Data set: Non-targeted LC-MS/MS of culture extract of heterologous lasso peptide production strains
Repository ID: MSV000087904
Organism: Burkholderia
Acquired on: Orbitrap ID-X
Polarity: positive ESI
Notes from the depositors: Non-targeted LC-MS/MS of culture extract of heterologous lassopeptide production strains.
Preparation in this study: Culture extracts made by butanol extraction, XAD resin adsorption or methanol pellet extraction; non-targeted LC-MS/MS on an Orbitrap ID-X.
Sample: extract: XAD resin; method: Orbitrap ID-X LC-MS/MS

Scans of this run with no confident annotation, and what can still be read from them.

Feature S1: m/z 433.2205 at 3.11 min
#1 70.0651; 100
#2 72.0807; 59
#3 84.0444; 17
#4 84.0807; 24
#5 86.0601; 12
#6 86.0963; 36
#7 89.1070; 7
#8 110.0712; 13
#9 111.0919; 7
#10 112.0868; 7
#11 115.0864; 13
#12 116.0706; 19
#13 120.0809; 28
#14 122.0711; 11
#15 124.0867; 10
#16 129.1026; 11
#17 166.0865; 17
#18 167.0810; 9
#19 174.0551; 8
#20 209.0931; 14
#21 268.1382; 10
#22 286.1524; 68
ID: Peaks explained: 72.0807 C4H10N+, 70.0651 C4H8N+. Ion C20H29N6O5+, likely [M+H]+ of C20H28N6O5; structure open.
Chance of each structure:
N=C(N)NCCCC(NC(=O)C1CCC(=O)N1)C(=O)NC(Cc1ccccc1)C(=O)O as [M+H]+ (in silico): 16%
Glu-Arg-Phe, NC(N)=NCCCC(NC(=O)C(N)CCC(=O)O)C(=O)NC(Cc1ccccc1)C(=O)O as [M+H-H2O]+: 5%
other: 79%

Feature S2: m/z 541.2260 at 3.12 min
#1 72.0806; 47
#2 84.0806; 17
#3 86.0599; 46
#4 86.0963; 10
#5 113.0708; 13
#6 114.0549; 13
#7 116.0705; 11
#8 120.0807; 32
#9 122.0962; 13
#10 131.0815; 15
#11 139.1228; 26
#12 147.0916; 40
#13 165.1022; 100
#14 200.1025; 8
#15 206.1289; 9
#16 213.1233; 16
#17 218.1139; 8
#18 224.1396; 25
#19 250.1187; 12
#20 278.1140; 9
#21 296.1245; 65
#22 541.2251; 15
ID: By mass alone: 165.1022 C9H13N2O+, 147.0916 C9H11N2+, 139.1228 C8H15N2+, 131.0815 C5H11N2O2+, 120.0807 C8H10N+, 86.0599 C4H8NO+, 84.0806 C5H10N+, 72.0806 C4H10N+. Tentative formulas, best first: C22H33N6O10+, score 0.36. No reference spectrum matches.

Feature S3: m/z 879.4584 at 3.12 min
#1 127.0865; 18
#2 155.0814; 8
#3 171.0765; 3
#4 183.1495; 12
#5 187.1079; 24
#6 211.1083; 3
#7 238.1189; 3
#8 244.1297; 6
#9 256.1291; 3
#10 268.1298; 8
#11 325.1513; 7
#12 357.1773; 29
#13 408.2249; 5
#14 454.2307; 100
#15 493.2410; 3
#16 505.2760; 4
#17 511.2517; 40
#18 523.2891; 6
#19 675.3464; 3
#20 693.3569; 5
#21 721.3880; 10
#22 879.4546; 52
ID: Fragments: 187.1079 C8H15N2O3+, 183.1495 C10H19N2O+, 127.0865 C6H11N2O+. Ion formula probably C39H63N10O13+.

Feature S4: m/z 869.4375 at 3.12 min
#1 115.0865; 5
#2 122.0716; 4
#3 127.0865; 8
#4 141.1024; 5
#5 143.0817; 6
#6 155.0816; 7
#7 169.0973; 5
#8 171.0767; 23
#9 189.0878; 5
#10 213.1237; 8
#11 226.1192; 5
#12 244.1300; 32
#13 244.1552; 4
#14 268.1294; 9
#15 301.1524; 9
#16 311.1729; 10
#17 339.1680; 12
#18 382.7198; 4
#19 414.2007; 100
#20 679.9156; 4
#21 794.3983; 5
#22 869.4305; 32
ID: By mass alone: 171.0767 C7H11N2O3+, 169.0973 C8H13N2O2+, 155.0816 C7H11N2O2+, 143.0817 C6H11N2O2+, 127.0865 C6H11N2O+, 115.0865 C5H11N2O+. No confident formula. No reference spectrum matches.

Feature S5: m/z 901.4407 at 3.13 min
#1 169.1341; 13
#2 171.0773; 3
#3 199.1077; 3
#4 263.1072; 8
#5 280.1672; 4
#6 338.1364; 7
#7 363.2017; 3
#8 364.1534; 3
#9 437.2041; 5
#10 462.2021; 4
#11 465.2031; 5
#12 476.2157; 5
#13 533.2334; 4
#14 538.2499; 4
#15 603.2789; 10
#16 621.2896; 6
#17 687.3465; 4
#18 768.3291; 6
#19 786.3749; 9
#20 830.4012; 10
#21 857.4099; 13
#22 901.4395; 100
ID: By mass alone: 169.1341 C9H17N2O+. No confident formula. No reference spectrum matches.

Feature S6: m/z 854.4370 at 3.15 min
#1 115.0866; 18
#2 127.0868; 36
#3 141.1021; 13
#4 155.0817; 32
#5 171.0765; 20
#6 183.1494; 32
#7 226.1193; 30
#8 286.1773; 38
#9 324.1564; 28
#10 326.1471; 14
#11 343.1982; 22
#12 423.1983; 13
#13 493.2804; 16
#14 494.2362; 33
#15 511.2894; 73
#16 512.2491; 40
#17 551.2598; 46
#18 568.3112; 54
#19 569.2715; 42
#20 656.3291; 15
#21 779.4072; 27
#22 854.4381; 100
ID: By mass alone: 171.0765 C7H11N2O3+, 155.0817 C7H11N2O2+, 141.1021 C7H13N2O+, 127.0868 C6H11N2O+, 115.0866 C5H11N2O+. No confident formula. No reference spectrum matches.

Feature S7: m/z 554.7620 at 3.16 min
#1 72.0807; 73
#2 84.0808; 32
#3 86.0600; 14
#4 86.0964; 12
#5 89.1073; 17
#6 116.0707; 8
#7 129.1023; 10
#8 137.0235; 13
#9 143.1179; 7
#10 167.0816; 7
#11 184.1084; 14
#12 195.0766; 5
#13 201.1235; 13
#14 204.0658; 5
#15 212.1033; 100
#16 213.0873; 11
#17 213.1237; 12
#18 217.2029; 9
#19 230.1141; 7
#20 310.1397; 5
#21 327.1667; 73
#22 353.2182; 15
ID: By mass alone: 167.0816 C8H11N2O2+, 129.1023 C6H13N2O+, 116.0707 C5H10NO2+, 89.1073 C4H13N2+, 86.0964 C5H12N+, 86.0600 C4H8NO+, 84.0808 C5H10N+, 72.0807 C4H10N+. No confident formula. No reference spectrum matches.

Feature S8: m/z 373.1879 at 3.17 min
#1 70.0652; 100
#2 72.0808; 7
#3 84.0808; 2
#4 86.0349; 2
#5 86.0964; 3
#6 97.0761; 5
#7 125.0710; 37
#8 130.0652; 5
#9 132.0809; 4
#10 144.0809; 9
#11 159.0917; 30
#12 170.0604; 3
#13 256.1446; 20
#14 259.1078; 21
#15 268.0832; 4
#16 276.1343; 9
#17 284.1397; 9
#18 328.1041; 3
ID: Fragments: 259.1078 C14H15N2O3+, 159.0917 C10H11N2+, 125.0710 C6H9N2O+, 70.0652 C4H8N+. Tentatively CC(NC(=O)C(Cc1c[nH]c2ccccc12)NC(=O)C1CCCN1)C(=O)O or a related isomer (C19H24N4O4, [M+H]+).
Chance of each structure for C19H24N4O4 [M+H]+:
CC(NC(=O)C(Cc1c[nH]c2ccccc12)NC(=O)C1CCCN1)C(=O)O: 56%
other: 44%

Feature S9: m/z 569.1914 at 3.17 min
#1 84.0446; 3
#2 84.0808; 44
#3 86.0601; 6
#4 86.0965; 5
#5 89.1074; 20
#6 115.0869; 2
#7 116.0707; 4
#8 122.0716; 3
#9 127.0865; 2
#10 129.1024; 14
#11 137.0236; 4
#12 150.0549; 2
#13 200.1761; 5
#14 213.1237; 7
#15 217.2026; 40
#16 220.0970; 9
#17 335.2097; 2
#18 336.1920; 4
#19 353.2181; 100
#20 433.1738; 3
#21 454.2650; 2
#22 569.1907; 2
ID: By mass alone: 129.1024 C6H13N2O+, 89.1074 C4H13N2+, 86.0601 C4H8NO+, 84.0808 C5H10N+. No confident formula. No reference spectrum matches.

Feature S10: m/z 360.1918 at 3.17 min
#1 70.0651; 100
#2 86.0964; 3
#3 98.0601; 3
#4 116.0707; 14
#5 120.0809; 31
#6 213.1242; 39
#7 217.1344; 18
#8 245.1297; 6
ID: [M+H]+ of C19H25N3O4; probably Phe-Pro-Pro, NC(Cc1ccccc1)C(=O)N1CCCC1C(=O)N1CCCC1C(=O)O or a near isomer. Class: Polypeptides.
Chance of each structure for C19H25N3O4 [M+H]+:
Phe-Pro-Pro, NC(Cc1ccccc1)C(=O)N1CCCC1C(=O)N1CCCC1C(=O)O: 73%
other: 27%

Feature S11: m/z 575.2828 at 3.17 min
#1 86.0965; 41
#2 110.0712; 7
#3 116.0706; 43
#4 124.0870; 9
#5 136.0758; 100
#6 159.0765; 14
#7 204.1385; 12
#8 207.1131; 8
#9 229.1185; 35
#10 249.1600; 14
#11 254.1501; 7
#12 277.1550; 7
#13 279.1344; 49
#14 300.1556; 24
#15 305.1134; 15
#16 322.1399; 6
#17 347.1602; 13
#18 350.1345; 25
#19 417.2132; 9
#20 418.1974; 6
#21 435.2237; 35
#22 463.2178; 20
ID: Ion C27H39N6O8+, likely [M+H]+ of C27H38N6O8; structure open. A better scan would help confirm this.
Chance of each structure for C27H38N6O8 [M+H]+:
NC(=O)CCC(NC(=O)C1CCCN1C(=O)C1CCCN1C(=O)C(N)Cc1ccccc1)C(=O)NC(CO)C(=O)O: 50%
other: 50%

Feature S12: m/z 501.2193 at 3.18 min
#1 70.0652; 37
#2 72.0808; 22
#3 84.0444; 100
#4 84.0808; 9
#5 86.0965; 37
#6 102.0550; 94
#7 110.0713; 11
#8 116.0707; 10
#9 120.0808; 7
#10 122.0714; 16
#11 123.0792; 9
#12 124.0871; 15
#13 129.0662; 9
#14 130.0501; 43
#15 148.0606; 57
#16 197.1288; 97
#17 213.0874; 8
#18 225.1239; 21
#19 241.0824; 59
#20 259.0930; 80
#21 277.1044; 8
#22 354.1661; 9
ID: Ion C21H33N4O10+, likely [M+H]+ of C21H32N4O10; structure open.
Chance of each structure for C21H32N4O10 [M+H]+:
CC(C)CC(NC(=O)C1CCC(=O)N1)C(=O)NC(CCC(=O)O)C(=O)NC(CCC(=O)O)C(=O)O (in silico): 13%
CCC(C)C(NC(=O)C1CCC(=O)N1)C(=O)NC(CCC(=O)O)C(=O)NC(CCC(=O)O)C(=O)O (in silico): 5%
other: 82%

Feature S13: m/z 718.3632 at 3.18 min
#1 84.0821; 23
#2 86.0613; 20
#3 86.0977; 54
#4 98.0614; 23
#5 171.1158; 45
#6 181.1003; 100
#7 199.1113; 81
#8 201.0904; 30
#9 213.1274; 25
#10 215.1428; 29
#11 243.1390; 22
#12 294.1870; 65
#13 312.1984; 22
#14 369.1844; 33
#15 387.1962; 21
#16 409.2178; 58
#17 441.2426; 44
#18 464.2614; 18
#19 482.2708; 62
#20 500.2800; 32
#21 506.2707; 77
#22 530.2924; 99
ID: Ion C30H52N7O13+, likely [M+H]+ of C30H51N7O13; structure open. A better scan would help confirm this.

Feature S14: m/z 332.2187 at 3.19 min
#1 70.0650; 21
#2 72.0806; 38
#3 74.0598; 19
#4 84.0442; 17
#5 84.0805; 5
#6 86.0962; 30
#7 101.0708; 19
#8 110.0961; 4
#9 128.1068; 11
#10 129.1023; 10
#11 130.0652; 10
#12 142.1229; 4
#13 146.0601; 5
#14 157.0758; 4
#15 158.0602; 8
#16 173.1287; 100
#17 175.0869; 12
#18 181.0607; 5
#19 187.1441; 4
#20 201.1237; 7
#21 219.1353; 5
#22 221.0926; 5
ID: Ion C15H30N3O5+, likely [M+H]+ of C15H29N3O5; structure open.
Chance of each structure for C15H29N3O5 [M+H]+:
Thr-Val-Leu, CC(C)CC(NC(=O)C(NC(=O)C(N)C(C)O)C(C)C)C(=O)O: 20%
Thr-Val-Ile, CCC(C)C(NC(=O)C(NC(=O)C(N)C(C)O)C(C)C)C(=O)O: 14%
other: 66%

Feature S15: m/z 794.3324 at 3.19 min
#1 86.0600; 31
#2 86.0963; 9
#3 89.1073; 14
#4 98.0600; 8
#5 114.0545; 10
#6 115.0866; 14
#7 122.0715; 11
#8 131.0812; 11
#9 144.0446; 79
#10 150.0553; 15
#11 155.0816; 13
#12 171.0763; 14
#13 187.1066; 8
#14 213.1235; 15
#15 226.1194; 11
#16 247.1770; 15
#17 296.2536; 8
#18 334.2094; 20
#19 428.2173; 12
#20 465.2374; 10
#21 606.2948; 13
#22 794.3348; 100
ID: By mass alone: 171.0763 C7H11N2O3+, 155.0816 C7H11N2O2+, 131.0812 C5H11N2O2+, 122.0715 C6H8N3+, 115.0866 C5H11N2O+, 114.0545 C5H8NO2+, 89.1073 C4H13N2+, 86.0600 C4H8NO+. No confident formula. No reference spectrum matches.

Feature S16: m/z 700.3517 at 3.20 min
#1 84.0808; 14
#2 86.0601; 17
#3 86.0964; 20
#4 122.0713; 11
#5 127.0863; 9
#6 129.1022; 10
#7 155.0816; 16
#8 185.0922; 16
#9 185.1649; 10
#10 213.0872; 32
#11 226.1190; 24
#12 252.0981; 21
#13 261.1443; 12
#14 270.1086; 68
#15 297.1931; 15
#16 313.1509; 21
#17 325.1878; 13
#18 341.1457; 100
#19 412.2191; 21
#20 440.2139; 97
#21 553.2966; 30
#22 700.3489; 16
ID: Ion formula probably C30H50N7O12+.

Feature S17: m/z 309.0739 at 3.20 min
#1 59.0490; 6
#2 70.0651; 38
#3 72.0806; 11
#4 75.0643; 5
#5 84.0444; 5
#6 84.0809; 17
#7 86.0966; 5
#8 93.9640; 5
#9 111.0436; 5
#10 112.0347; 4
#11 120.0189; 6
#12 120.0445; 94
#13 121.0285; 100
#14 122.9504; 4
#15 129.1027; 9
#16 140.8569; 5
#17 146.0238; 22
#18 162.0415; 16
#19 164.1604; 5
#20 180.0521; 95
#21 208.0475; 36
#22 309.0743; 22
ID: By mass alone: 162.0415 C6H4N5O+, 129.1027 C6H13N2O+, 111.0436 C6H7O2+, 84.0809 C5H10N+, 84.0444 C4H6NO+, 72.0806 C4H10N+, 70.0651 C4H8N+, 59.0490 C3H7O+. Tentative formulas, best first: C14H9N6O3+, score 0.16. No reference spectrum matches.

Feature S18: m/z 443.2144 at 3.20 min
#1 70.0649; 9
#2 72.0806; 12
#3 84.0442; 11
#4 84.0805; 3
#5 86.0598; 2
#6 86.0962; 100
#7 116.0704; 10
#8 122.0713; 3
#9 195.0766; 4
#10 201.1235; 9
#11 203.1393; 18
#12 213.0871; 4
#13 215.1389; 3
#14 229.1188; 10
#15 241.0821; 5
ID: Main product ions: 203.1393 C9H19N2O3+, 86.0962 C5H12N+, 72.0806 C4H10N+. Ion formula probably C19H31N4O8+.

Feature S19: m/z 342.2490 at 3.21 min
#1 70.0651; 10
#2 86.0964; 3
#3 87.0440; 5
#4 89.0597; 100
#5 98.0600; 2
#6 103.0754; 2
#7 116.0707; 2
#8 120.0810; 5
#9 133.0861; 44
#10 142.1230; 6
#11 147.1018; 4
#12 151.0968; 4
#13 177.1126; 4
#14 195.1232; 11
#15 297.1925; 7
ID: Fragment formulas: 195.1232 C8H19O5+, 177.1126 C8H17O4+, 89.0597 C4H9O2+, 87.0440 C4H7O2+. Ion C15H36NO7+, likely [M+NH4]+ of C15H32O7; structure open.
Chance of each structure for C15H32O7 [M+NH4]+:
CC(C)OCCOCCOCCOCCOCCOCCO: 14%
CCCOCCOCCOCCOCCOCCOCCO: 5%
other: 81%

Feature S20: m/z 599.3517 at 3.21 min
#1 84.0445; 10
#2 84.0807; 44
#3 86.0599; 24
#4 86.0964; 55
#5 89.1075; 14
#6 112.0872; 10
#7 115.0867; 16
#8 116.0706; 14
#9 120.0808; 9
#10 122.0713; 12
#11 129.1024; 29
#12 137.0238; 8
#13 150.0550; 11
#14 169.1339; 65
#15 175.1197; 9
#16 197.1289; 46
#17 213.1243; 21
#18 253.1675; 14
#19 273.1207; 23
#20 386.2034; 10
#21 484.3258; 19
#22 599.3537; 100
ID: Ion formula probably C26H47N8O8+.

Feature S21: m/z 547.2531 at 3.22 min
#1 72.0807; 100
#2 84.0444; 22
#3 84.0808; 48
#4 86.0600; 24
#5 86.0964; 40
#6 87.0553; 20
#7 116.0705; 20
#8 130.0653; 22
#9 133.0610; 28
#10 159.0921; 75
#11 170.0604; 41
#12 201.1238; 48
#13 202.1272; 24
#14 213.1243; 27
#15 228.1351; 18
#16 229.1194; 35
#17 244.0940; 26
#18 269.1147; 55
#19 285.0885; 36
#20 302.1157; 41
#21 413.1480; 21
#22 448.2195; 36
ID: Fragment formulas: 269.1147 C13H13N6O+, 159.0921 C10H11N2+, 72.0807 C4H10N+. Ion formula probably C25H35N6O8+.

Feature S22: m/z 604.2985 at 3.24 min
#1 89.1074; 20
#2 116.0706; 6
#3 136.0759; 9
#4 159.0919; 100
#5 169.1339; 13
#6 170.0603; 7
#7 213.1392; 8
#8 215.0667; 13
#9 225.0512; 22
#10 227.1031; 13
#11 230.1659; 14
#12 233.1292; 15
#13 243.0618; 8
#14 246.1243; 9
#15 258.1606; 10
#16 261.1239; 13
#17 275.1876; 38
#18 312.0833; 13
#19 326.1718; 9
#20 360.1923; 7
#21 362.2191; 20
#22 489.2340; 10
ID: Peaks explained: 275.1876 C15H23N4O+, 225.0512 C9H9N2O5+, 159.0919 C10H11N2+. Tentatively beta-casochemotide-1, CC(C)C(NC(=O)C1CCCN1C(=O)C(N)Cc1ccc(O)cc1)C(=O)NC(CCC(=O)O)C(=O)N1CCCC1C(=O)O or a related isomer (C29H41N5O9, [M+H]+).
